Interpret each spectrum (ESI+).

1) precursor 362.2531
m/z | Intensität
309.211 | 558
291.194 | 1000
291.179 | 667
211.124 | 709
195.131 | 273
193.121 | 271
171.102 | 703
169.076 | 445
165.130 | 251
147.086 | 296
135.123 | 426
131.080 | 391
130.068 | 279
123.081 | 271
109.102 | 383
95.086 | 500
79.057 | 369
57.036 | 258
Best ion formula, uncertain: C18H36NO6+. Much of the strong signal is not assigned to this ion. Retention time: 15.8 min.

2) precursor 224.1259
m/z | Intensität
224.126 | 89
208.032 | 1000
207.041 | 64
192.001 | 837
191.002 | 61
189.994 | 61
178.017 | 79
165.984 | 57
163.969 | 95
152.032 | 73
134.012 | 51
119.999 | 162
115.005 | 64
Best ion formula, uncertain: C10H19NNaO3+. This ion alone may not settle the call. Much of the strong signal is not assigned to this ion. Retention time: 15.8 min.

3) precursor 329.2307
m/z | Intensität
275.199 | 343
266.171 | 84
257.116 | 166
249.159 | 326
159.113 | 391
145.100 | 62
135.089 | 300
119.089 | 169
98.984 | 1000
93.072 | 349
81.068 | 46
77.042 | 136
Best ion formula, uncertain: C18H33O5+. The call may need more than this one scan. Much of the strong signal is not assigned to this ion. Retention time: 15.8 min.

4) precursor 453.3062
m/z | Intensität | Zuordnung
310.216 | 627 | C21H28NO+
308.096 | 260 | 
298.109 | 205 | 
257.193 | 48 | 
257.180 | 238 | 
233.080 | 45 | 
197.126 | 1000 | C5H17N4O4+
169.132 | 979 | 
144.100 | 410 | 
137.061 | 69 | C8H9O2+
70.066 | 421 | C4H8N+
Likely formula C23H40N4O5 ([M+H]+, ion C23H41N4O5+). (p = 0.81). Retention time: 15.8 min.

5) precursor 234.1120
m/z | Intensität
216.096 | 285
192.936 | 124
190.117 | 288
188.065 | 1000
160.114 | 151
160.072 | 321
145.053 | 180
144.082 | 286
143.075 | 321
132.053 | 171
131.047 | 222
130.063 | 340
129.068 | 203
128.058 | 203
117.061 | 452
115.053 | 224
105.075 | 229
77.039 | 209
Likely formula C13H15NO3 ([M+H]+, ion C13H16NO3+). Much of the strong signal is not assigned to this ion. Retention time: 15.8 min.

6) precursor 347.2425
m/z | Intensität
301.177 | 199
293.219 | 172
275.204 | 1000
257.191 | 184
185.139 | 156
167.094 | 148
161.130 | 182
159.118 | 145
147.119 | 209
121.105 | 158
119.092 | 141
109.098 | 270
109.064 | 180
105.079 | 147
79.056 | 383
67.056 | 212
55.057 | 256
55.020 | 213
Best ion formula, uncertain: C18H35O6+. A better scan would help confirm this. Much of the strong signal is not assigned to this ion. Retention time: 15.9 min.

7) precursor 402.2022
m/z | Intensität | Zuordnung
402.206 | 49 | C21H28N3O5+ (precursor)
384.200 | 80 | 
310.143 | 57 | C19H20NO3+ (C2H8N2O2 lost)
291.168 | 55 | 
221.133 | 48 | C17H17+
209.091 | 193 | C10H13N2O3+
207.101 | 47 | C12H15O3+
194.117 | 653 | C11H16NO2+
181.098 | 532 | C9H13N2O2+
177.095 | 54 | 
135.082 | 113 | C9H11O+
120.081 | 1000 | C8H10N+
103.055 | 86 | C8H7+
84.046 | 123 | C4H6NO+
70.067 | 565 | 
68.050 | 60 | C4H6N+
Likely formula C21H27N3O5 ([M+H]+, ion C21H28N3O5+). (p = 0.87). Retention time: 15.9 min.
Possible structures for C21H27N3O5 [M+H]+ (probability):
  CCOC(=O)C(Cc1ccccc1)NC(=O)C1CCCN1C(=O)C1CCC(=O)N1 (in silico): 0.11
  other: 0.89

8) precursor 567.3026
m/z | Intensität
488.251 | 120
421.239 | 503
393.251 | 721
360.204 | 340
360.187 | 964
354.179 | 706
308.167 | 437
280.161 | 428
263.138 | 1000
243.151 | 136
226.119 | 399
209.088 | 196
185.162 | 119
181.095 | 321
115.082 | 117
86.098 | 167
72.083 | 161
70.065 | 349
By mass alone: 86.098 C5H12N+, 70.065 C4H8N+. Retention time: 15.9 min.

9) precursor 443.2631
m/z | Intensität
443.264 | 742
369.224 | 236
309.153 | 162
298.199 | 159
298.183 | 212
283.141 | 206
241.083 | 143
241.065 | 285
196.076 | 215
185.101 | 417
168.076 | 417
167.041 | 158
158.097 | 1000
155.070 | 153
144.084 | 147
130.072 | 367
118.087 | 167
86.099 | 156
By mass alone: 158.097 C11H12N+, 118.087 C5H12NO2+. Retention time: 15.9 min.

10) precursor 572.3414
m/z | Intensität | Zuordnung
544.204 | 261 | 
526.241 | 128 | 
526.202 | 769 | 
362.239 | 213 | C15H32N5O5+
362.215 | 266 | 
358.219 | 185 | 
358.201 | 106 | 
245.137 | 219 | 
231.126 | 170 | C14H17NO2+•
230.156 | 170 | 
229.151 | 740 | 
217.130 | 185 | C8H17N4O3+
215.138 | 1000 | 
211.157 | 122 | 
203.125 | 119 | 
183.150 | 718 | C10H19N2O+
120.080 | 275 | C8H10N+
70.069 | 326 | 
Best ion formula, uncertain: C30H46N5O6+. The call may need more than this one scan. (p = 0.59). Retention time: 15.9 min.

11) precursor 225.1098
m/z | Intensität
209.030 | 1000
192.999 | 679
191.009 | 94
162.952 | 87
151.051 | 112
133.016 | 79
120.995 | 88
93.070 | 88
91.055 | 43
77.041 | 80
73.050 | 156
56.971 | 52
Ion formula C10H18NaO4+; adduct and structure open. This ion alone may not settle the call. Much of the strong signal is not assigned to this ion. Retention time: 15.9 min.

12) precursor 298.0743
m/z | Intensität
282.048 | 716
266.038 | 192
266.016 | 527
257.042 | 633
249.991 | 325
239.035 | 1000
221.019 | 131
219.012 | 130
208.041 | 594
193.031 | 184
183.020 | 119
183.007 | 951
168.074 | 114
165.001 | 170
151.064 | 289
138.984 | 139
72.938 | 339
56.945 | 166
Reads as iron adduct ion (FeC12H20NO4+). A better scan would help confirm this. (p = 0.56). Retention time: 15.9 min.

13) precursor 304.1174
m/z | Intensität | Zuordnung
286.107 | 309 | C16H16NO4+ (H2O lost)
258.108 | 746 | 
244.096 | 597 | C14H14NO3+ (C2H4O2 lost)
240.103 | 874 | C15H14NO2+ (CH2O2 + H2O lost)
214.124 | 413 | C14H16NO+ (C2H2O4 lost)
212.104 | 230 | 
194.102 | 173 | 
188.108 | 667 | C12H14NO+
186.125 | 238 | 
172.102 | 152 | 
171.082 | 303 | C12H11O+
170.093 | 227 | 
167.079 | 172 | 
145.099 | 280 | 
143.088 | 513 | 
128.063 | 1000 | C10H8+•
127.058 | 234 | 
110.063 | 157 | 
Likely formula C16H17NO5 ([M+H]+, ion C16H18NO5+). (p = 0.83). Retention time: 15.9 min.

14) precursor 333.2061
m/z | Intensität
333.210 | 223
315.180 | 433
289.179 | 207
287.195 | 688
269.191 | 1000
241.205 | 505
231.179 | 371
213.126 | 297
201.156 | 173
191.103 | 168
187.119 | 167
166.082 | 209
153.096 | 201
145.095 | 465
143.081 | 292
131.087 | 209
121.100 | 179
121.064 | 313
Neutral losses: CH2O2 + H2O to 269.191. By mass alone: 143.081 C6H11N2O2+. Retention time: 15.9 min.

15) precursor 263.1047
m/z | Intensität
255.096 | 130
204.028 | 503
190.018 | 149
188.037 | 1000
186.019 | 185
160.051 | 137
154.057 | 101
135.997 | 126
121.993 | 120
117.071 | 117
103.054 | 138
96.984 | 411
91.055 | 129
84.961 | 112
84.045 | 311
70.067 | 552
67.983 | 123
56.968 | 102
By mass alone: 103.054 C8H7+, 91.055 C7H7+, 84.045 C4H6NO+. Retention time: 15.9 min.

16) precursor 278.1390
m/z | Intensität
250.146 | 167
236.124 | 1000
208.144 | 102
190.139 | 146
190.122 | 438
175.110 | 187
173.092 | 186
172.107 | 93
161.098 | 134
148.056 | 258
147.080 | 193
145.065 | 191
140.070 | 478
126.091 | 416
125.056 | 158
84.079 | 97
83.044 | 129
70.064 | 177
Best ion formula, uncertain: C15H20NO4+. A better scan would help confirm this. Retention time: 15.9 min.

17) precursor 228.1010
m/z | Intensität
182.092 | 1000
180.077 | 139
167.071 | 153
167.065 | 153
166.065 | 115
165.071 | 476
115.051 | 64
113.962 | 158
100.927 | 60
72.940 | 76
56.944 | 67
Best ion formula, uncertain: C14H14NO2+. The call may need more than this one scan. Retention time: 15.9 min.

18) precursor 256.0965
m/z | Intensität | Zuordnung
228.102 | 418 | C14H14NO2+ (CO lost)
210.092 | 184 | C14H12NO+ (CH2O2 lost)
182.097 | 1000 | C13H12N+ (C2H2O3 lost)
181.085 | 105 | 
180.081 | 721 | C13H10N+ (C2H4O3 lost)
168.078 | 101 | 
167.072 | 407 | C12H9N+•
166.064 | 126 | C9H10O3+•
165.070 | 567 | C13H9+ (C2H5NO3 lost)
153.059 | 109 | C11H7N+•
152.998 | 48 | 
152.057 | 120 | 
142.059 | 70 | 
141.069 | 81 | 
139.055 | 46 | C11H7+
115.056 | 178 | 
91.051 | 84 | 
80.051 | 78 | 
Tentatively O=Cc1ccc2n1C(Cc1ccccc1)C(=O)OC2 (C15H13NO3, [M+H]+). (p = 0.60). Retention time: 15.9 min.
Possible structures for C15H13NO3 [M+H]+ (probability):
  O=Cc1ccc2n1C(Cc1ccccc1)C(=O)OC2: 0.60
  O=C(O)Cc1cc2c([nH]1)C(=O)c1ccccc1CC2: 0.04
  other: 0.36

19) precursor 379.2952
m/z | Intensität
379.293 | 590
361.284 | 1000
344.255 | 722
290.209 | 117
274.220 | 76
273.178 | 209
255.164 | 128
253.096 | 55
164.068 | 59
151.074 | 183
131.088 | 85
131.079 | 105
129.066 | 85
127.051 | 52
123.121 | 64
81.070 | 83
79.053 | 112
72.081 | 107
By mass alone: 129.066 C5H9N2O2+, 81.070 C6H9+, 72.081 C4H10N+. Retention time: 15.9 min.

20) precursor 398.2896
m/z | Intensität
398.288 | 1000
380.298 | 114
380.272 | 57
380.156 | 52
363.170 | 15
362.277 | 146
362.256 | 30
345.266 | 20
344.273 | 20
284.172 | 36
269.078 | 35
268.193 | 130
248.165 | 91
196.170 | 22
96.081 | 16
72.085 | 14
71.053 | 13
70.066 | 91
By mass alone: 96.081 C6H10N+, 70.066 C4H8N+. Retention time: 16.0 min.

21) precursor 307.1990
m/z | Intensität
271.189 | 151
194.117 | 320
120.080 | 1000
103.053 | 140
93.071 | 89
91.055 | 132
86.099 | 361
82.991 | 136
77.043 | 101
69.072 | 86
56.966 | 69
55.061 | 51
By mass alone: 120.080 C8H10N+, 93.071 C7H9+, 91.055 C7H7+. Retention time: 16.0 min.

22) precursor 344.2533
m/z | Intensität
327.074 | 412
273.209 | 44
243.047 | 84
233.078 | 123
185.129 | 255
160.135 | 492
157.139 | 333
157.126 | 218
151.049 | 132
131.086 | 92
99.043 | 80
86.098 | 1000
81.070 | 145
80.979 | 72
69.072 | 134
Best ion formula, uncertain: C17H34N3O4+. Much of the strong signal is not assigned to this ion. Retention time: 16.0 min.

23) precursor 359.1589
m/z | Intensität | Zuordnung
359.157 | 66 | C19H23N2O5+ (precursor)
263.074 | 48 | 
212.069 | 43 | 
212.052 | 58 | 
199.142 | 42 | 
177.054 | 1000 | C10H9O3+
172.144 | 91 | 
165.101 | 203 | 
160.135 | 50 | 
149.055 | 97 | C4H9N2O4+
147.087 | 156 | 
145.028 | 662 | C9H5O2+
117.065 | 43 | C4H9N2O2+
117.030 | 230 | C3H5N2O3+
89.039 | 145 | C7H5+
86.096 | 110 | C5H12N+
72.085 | 63 | 
55.059 | 44 | 
Likely formula C19H22N2O5 ([M+H]+, ion C19H23N2O5+). (p = 0.81). Retention time: 16.0 min.

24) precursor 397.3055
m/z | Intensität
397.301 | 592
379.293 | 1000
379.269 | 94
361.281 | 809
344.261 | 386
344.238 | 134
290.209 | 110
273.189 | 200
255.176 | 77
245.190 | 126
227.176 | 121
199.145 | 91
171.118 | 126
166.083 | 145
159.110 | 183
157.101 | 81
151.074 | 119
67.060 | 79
By mass alone: 157.101 C12H13+. Retention time: 16.0 min.

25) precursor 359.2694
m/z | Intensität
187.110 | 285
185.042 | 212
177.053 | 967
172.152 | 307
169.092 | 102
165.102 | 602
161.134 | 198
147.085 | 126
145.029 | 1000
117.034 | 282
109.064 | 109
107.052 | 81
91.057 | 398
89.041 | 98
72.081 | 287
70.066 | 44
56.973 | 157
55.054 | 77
By mass alone: 72.081 C4H10N+, 55.054 C4H7+. Retention time: 16.1 min.

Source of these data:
Source given for the study: vinegar
Acquired on: Agilent 5977B,  TripleTOF5600
Sample: material: commercial vinegar
Title: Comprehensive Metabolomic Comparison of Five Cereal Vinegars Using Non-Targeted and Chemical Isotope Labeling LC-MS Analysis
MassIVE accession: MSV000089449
